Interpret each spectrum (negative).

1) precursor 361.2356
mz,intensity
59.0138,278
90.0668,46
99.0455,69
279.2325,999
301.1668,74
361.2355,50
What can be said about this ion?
Formula: undetermined. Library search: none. RT 4.2 min. CE 30.

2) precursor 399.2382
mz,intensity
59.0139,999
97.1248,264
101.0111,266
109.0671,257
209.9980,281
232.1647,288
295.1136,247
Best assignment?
Tentative composition C21H35O7-. The spectrum may be mixed. RT 4.2 min. CE 30.

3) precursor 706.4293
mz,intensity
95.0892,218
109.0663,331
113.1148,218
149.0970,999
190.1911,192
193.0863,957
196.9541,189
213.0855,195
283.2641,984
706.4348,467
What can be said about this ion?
Formula: undetermined. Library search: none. RT 4.4 min. CE 30.

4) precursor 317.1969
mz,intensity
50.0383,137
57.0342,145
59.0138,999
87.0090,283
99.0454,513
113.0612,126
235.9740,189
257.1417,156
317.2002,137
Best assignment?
Formula: undetermined. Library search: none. The spectrum may be mixed. RT 4.4 min. CE 30.

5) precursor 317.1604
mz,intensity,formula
57.0346,251,C3H5O-
59.0138,999,C2H3O2-
61.0668,126,C3H9O-
68.8959,142,
87.0087,199,C3H3O3-
99.0450,630,C5H7O2-
106.8612,130,
143.0719,187,C7H11O3-
235.9749,164,
299.7760,129,
317.1589,300,precursor
Which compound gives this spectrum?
Tentative composition C15H25O7-. (p = 0.84). RT 4.5 min. CE 30.

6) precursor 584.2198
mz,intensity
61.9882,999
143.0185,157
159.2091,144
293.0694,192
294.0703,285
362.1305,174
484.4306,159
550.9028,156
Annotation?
Ranked ion formulas (unconfirmed): C31H33F3N3O3S- (score 0.52, explains 70%). Assuming C31H33F3N3O3S-: assigned ions: 362.1305 C21H17FN3O2-, 143.0185 C3H8FO3S-. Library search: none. RT 4.5 min. CE 30.

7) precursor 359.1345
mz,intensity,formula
51.8741,132,
58.2233,148,
59.0138,999,C2H3O2-
227.7808,141,
Which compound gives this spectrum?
Tentative composition C16H23O9-. This scan alone may not settle the call. (p = 0.82) The spectrum may be mixed. RT 4.5 min. CE 30.

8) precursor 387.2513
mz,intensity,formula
59.0139,427,C2H3O2-
130.0289,52,
143.0718,60,C7H11O3-
198.8755,53,
217.2259,57,
223.2150,68,
305.2495,999,C20H33O2- loss of C4H2O2
387.2548,86,precursor
Best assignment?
Tentative composition C24H35O4-. (p = 0.71) The spectrum may be mixed. RT 4.5 min. CE 30.

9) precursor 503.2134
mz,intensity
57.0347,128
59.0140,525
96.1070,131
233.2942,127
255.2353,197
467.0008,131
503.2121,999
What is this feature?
Formula: undetermined. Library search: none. RT 4.8 min. CE 30.

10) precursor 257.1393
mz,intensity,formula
59.0135,273,C2H3O2-
87.0085,419,C3H3O3-
87.0446,189,C4H7O2-
93.9432,182,
107.1438,178,
153.0926,368,C9H13O2-
155.0705,173,C8H11O3-
197.0821,244,C10H13O4- loss of C3H8O
213.1123,237,C11H17O4- loss of C2H4O
247.9021,185,
257.1404,999,precursor
Which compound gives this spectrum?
Tentative composition C13H21O5-. (p = 0.55) The spectrum may be mixed. RT 4.8 min. CE 30.

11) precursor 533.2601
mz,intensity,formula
59.0139,171,C2H3O2-
61.9879,97,
154.8172,109,
255.2326,999,C16H31O2-
425.8890,97,
Identity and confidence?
Tentative composition C25H41O12-. This ion alone may not settle the call. (p = 0.81) The spectrum may be mixed. RT 4.9 min. CE 30.

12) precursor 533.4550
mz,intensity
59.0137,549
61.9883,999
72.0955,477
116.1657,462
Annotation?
Ion formula C32H62NaO4-; adduct and structure open. This ion alone may not settle the call. Some main peaks are unassigned, so the spectrum may be mixed. RT 5.0 min. CE 30.

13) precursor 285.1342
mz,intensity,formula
59.0139,999,C2H3O2-
121.0302,333,C7H5O2-
146.0704,282,
What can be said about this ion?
Tentative composition C14H21O6-. (p = 0.64) The spectrum may be mixed. RT 5.7 min. CE 30.

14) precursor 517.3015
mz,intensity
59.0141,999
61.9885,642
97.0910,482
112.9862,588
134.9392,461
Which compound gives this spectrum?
Tentative composition C26H45O10-. This ion alone may not settle the call. Some main peaks are unassigned, so the spectrum may be mixed. The spectrum may be mixed. RT 5.8 min. CE 30.

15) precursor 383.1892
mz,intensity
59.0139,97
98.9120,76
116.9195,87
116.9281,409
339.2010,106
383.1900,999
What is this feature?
Precursor loses CO2 to 339.2010. Formula: undetermined. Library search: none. RT 6.3 min. CE 30.

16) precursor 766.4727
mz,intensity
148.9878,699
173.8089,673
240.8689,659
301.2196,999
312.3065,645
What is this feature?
Tentative composition C42H70O10P-. What was isolated is the M+1 isotope of that ion. RT 6.4 min. CE 30.

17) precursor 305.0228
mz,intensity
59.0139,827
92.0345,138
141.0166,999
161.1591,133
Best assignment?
Reads as salt cluster ion (C8H12O8Na3-). This scan alone may not settle the call. (p = 0.95) The spectrum may be mixed. RT 7.0 min. CE 30.

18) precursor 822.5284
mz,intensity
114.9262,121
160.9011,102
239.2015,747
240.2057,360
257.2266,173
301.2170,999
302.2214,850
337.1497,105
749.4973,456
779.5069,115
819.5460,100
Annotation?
C45H77NO10P-; most likely C44H76NO8P as [M+HCOO]-. No structure assigned. RT 7.1 min. CE 30.

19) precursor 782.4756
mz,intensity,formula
159.3687,111,
257.2291,168,
285.7567,112,
301.2173,999,C20H29O2-
What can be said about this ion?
Likely the lipid PE 40:10 (C45H70NO8P, [M-H]-). (p = 0.72). RT 7.1 min. CE 30.

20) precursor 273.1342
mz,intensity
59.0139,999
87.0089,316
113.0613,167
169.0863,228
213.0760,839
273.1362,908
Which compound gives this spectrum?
Formula: undetermined. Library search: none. RT 7.3 min. CE 30.

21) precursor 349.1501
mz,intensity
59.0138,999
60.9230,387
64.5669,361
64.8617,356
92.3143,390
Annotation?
Tentative composition C15H25O9-. This scan alone may not settle the call. Some main peaks are unassigned, so the spectrum may be mixed. RT 7.5 min. CE 30.

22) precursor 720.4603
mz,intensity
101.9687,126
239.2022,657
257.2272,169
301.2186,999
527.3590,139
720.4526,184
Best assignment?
Ion formula C40H67NO8P-; adduct and structure open. RT 7.6 min. CE 30.

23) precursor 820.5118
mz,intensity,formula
99.0091,40,C4H3O3-
198.0177,48,C4H9NO6P-
221.9078,25,
257.2284,168,C19H29-
281.2487,594,C18H33O2-
282.2523,39,
301.2173,999,C20H29O2-
302.2213,58,
337.6866,25,
536.3010,72,
538.2555,28,
617.2292,27,
788.4993,37,
820.5157,245,precursor
Identity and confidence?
C45H75NO10P-; most likely C45H76NO10P as [M-H]-. No structure assigned. Class: Glycerophospholipids. (p = 0.73). RT 8.1 min. CE 30.

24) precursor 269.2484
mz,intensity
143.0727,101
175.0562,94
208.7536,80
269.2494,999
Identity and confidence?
Tentative composition C17H33O2-. Possibly formed in the source. The spectrum may be mixed. RT 8.3 min. CE 30.

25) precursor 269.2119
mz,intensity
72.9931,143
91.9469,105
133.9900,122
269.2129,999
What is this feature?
Tentative composition C16H29O3-. The spectrum may be mixed. RT 8.3 min. CE 30.

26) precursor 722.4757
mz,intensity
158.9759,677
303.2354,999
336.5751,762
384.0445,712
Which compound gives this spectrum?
Ion formula C40H69NO8P-; adduct and structure open. This scan alone may not settle the call. RT 8.4 min. CE 30.

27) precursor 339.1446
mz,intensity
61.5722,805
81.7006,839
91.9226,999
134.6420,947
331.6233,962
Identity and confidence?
Ion formula C17H23O7-; adduct and structure open. This ion alone may not settle the call. The spectrum may be mixed. RT 8.4 min. CE 30.

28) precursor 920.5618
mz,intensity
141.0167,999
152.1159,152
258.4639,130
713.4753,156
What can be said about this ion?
Tentative composition C50H83NO12P-. This ion alone may not settle the call. Some main peaks are unassigned, so the spectrum may be mixed. RT 8.5 min. CE 30.

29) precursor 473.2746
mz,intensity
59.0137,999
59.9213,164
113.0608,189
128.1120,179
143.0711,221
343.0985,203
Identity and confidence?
Ranked ion formulas (unconfirmed): C24H41O9- (score 0.71, explains 60%). Assuming C24H41O9-: peaks explained: 143.0711 C7H11O3-, 113.0608 C6H9O2-, 59.0137 C2H3O2-. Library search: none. The spectrum may be mixed. RT 8.5 min. CE 30.

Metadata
Species: Caenorhabditis elegans
MS platform: Thermo Orbitrap ID-X Tribrid
Study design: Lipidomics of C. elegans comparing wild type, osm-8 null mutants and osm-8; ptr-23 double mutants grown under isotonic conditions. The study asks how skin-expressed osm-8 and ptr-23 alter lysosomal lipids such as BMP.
Preparation in this study: ~5,000 day 1 adult worms, Folch extraction with LipidSplash standards; reversed phase C18 UHPLC (Accucore), Orbitrap ID-X, positive and negative ESI, data-dependent MS2.
Run details: time: day 1 adult; medium: NGM plates with OP50, 51 mM NaCl; material: whole worms (day 1 adults); method: negative mode lipidomics, C18; genotype: osm-8(dr170) mutant
Data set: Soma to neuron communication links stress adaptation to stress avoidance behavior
